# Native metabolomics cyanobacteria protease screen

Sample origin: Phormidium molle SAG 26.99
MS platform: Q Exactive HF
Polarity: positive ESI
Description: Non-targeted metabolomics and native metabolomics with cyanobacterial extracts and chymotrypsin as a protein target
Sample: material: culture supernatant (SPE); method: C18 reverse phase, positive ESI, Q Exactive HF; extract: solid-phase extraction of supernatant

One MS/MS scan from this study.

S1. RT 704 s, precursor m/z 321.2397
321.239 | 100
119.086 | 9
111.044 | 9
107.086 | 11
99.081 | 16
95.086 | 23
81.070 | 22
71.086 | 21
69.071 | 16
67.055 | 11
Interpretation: By mass alone: 119.086 C9H11+, 111.044 C6H7O2+, 107.086 C8H11+, 99.081 C6H11O+, 95.086 C7H11+, 81.070 C6H9+.
